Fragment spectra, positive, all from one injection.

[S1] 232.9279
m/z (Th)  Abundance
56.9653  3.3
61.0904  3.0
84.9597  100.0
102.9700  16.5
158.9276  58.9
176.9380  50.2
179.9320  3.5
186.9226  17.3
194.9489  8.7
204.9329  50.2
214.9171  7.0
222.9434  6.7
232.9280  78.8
Likely inorganic or metal-containing ion. RT = 4 s

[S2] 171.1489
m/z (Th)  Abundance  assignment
55.0547  4.2  C4H7+
72.0445  57.6  C3H6NO+
83.0856  12.6  C6H11+
89.0709  92.3  C3H9N2O+
89.9398  10.9
97.0077  2.4
107.9503  6.2
125.9610  5.5
130.9664  34.8
141.9704  2.6
147.9694  5.5
148.9769  70.2
171.1492  100.0  precursor
[M+H]+ of C9H18N2O; best candidate, uncertain: 3-Cyclohexyl-1,1-dimethylurea, CN(C)C(=O)NC1CCCCC1. RT = 4 s.
Ranked candidates for C9H18N2O [M+H]+: 3-Cyclohexyl-1,1-dimethylurea, CN(C)C(=O)NC1CCCCC1 (0.60); other (0.40)

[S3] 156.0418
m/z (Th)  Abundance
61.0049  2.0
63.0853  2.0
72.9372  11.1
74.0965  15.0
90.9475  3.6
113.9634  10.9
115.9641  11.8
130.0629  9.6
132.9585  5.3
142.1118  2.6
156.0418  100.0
Likely inorganic or metal-containing ion. This scan alone may not settle the call. RT = 6 s

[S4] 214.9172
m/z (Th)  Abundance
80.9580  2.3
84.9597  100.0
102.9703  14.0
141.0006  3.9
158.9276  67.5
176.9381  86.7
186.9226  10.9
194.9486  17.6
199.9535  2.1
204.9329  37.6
Likely inorganic or metal-containing ion. RT = 9 s

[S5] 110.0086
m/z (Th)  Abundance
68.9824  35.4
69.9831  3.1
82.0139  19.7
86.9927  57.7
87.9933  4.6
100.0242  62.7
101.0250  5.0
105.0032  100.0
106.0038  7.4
Probably not a sample metabolite as such: magnesium adduct ion, MgC3H4NO2+. RT = 12 s

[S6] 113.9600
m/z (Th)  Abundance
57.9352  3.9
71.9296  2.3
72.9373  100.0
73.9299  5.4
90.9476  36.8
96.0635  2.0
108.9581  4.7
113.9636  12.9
Likely inorganic or metal-containing ion. RT = 13 s

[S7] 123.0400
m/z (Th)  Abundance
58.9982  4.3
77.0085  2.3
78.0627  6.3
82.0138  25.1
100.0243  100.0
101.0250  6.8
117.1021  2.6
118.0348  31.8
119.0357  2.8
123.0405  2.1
Probably not a sample metabolite as such: magnesium adduct ion, MgC4H7N2O+. RT = 13 s

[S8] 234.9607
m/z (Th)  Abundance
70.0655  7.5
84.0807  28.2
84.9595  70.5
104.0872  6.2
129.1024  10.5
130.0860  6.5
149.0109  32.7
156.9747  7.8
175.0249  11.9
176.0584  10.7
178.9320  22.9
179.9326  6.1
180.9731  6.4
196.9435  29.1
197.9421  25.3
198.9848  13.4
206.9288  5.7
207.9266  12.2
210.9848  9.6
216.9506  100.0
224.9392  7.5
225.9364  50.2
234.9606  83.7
Likely inorganic or metal-containing ion. RT = 13 s

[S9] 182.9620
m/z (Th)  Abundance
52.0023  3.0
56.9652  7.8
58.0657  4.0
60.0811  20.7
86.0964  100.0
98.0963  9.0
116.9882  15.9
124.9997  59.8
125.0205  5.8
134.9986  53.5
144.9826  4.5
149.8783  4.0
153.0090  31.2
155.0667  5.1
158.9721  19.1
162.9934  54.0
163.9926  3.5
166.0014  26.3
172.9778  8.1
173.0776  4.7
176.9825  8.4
Likely inorganic or metal-containing ion. This scan alone may not settle the call. RT = 14 s

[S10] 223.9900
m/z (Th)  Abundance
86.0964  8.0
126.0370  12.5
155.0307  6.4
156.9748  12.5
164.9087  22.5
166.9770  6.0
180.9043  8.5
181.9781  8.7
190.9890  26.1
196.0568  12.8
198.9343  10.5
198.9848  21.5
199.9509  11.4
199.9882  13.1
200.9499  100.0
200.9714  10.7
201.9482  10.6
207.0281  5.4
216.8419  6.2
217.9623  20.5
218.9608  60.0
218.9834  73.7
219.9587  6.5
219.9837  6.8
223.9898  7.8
Likely inorganic or metal-containing ion. RT = 14 s

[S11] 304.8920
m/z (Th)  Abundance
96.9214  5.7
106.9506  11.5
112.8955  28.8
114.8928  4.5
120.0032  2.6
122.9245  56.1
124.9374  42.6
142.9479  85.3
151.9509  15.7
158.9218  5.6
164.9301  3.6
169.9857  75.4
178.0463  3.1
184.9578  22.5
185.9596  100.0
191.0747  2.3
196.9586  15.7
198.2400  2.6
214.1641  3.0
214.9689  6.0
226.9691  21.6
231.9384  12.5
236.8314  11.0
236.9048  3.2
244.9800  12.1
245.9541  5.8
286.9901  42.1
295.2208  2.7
Likely inorganic or metal-containing ion. RT = 14 s

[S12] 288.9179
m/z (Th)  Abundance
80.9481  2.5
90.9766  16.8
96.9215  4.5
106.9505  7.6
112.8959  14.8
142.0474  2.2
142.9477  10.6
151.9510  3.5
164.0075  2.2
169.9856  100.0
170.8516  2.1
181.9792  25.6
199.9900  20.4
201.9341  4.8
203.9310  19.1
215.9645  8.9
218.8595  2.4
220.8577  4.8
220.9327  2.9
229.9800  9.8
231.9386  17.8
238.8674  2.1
Likely inorganic or metal-containing ion. RT = 14 s

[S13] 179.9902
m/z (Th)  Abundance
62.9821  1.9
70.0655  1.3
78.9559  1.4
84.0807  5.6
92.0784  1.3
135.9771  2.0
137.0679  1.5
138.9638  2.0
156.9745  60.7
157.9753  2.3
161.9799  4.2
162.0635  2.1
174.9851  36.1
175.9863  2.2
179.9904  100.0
Likely inorganic or metal-containing ion. RT = 14 s

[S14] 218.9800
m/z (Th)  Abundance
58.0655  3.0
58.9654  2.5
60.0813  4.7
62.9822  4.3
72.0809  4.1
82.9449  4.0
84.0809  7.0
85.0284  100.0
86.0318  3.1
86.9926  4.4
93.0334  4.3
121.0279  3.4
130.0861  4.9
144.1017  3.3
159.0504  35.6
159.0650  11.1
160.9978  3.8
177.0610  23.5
Likely inorganic or metal-containing ion. This scan alone may not settle the call. RT = 15 s

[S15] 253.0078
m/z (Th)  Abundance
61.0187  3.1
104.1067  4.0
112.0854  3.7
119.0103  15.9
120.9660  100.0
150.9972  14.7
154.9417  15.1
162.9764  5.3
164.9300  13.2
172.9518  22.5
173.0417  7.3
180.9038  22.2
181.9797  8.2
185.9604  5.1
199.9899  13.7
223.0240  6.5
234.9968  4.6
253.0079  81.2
Likely formula C5H11O8P ([M+Na]+, ion C5H11NaO8P+). Some main peaks are unassigned, so the spectrum may be mixed. RT = 15 s

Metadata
Organism: Mus musculus
Mass spectrometer: Q Exactive
Preparation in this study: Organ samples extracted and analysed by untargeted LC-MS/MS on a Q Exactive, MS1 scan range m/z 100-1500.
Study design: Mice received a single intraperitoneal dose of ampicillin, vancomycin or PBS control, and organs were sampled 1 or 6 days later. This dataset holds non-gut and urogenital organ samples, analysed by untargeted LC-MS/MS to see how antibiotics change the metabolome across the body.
Sex: female
Dataset: ABX 3D Mouse Plates 22-28
